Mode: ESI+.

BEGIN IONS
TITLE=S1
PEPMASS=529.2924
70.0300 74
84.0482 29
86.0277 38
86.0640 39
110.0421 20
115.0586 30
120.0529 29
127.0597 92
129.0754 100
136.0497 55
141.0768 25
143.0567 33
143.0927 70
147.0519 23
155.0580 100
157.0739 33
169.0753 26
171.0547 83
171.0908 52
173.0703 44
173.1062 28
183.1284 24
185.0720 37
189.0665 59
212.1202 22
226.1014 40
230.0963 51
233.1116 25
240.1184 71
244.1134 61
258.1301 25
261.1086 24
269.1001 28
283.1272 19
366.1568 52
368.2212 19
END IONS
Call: Fragments with one fitting formula: 143.0927 C5H11N4O+, 141.0768 C5H9N4O+. No confident formula. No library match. Observed at 2.5 min.

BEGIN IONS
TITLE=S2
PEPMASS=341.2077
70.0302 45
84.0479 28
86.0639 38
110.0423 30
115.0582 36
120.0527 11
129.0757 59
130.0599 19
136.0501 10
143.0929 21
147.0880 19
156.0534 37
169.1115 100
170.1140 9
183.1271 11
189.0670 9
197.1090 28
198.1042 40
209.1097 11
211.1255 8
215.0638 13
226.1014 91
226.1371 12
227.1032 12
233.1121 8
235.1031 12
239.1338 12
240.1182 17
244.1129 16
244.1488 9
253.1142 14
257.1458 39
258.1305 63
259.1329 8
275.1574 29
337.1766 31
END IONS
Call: Fragments with one fitting formula: 143.0929 C5H11N4O+, 136.0501 C6H6N3O+. No confident formula. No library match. Observed at 2.3 min.

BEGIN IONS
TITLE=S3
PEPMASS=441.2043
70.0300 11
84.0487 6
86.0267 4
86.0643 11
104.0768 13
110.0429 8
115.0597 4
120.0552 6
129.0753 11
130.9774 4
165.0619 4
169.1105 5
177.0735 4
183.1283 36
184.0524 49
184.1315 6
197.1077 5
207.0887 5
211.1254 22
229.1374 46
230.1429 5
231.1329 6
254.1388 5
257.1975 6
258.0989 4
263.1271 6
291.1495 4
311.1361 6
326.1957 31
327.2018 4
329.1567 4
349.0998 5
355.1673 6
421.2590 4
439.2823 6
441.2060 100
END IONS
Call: No confident formula. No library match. Observed at 4.2 min.

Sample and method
Source given for the study: Skin microbe isolates
Mass spectrometer: impact HD
Preparation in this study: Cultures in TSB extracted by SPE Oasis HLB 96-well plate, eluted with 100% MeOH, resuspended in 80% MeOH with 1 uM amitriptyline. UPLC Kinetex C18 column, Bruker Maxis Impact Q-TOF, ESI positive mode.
Sample: extract: SPE HLB, 100% MeOH elution; material: culture extract of skin isolate; setting: human skin isolate; medium: TSB
Project: Human Skin Microbiome Isolates
